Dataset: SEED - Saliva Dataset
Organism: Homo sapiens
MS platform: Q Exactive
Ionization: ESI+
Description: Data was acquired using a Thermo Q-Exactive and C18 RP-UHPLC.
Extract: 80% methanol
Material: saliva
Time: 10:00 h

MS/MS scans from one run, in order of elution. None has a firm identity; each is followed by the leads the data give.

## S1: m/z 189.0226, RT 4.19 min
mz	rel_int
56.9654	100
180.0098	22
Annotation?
Likely inorganic or metal-containing ion.

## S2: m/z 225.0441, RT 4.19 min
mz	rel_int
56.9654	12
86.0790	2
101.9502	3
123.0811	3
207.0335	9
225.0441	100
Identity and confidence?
Mass differences fit H2O to 207.0335.

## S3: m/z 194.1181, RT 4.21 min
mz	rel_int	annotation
58.0657	17	C3H8N+
107.0493	3	C7H7O+
135.0443	61	C8H7O2+
194.1179	100	precursor
Which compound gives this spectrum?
Tentatively (4-carboxyphenyl)methyl-trimethylazanium, C[N+](C)(C)Cc1ccc(C(=O)O)cc1 (C11H16NO2, [M]+).
Candidates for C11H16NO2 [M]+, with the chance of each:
  (4-carboxyphenyl)methyl-trimethylazanium, C[N+](C)(C)Cc1ccc(C(=O)O)cc1 (0.58)
  (3-carboxyphenyl)methyl-trimethylazanium, C[N+](C)(C)Cc1cccc(C(=O)O)c1 (0.06)
  none of these (0.36)

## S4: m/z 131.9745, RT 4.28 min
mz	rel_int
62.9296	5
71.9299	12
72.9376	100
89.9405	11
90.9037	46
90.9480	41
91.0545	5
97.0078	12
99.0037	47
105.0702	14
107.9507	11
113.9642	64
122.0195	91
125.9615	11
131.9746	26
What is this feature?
Likely inorganic or metal-containing ion.

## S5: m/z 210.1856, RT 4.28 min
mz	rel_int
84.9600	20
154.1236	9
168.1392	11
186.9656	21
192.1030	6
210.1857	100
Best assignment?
Best ion formula, uncertain: C13H24NO+. This scan alone may not settle the call.

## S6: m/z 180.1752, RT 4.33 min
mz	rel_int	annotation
55.0547	2	C4H7+
56.9654	5
57.0705	2	C4H9+
67.0547	2	C5H7+
81.0704	14	C6H9+
83.0860	3	C6H11+
84.0812	3	C5H10N+
93.0700	8	C7H9+
95.0858	9	C7H11+
96.0807	3	C6H10N+
97.9914	3
107.0859	10	C8H11+
109.1013	3	C8H13+
116.0020	4
116.9720	8
121.1017	12	C9H13+
122.0726	2
125.0603	2
134.0129	4
135.1171	3	C10H15+
139.9873	2
140.0686	13
163.1486	8	C12H19+
174.9862	14
180.1752	100	precursor
Which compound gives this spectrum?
Composition C12H22N+; not identified further. Possibly formed in the source.

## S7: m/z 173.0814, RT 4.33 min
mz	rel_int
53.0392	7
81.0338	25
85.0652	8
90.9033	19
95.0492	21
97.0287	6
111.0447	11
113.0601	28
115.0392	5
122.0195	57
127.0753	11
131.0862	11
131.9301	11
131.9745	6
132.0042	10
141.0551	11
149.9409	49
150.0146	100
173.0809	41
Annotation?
Best ion formula, uncertain: C8H13O4+. Some main peaks are unassigned, so the spectrum may be mixed.

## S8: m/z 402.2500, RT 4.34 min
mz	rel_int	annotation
60.0449	4	C2H6NO+
76.9572	4
126.0551	16	C6H8NO2+
138.0554	100	C7H8NO2+
144.0660	7	C6H10NO3+
159.9431	5
168.0666	15	C8H10NO3+
186.0765	8	C8H12NO4+
232.9297	6
304.0694	5
328.7209	5
What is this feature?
Likely formula C20H35NO7 ([M+H]+, ion C20H36NO7+). Class: Organooxygen compounds.
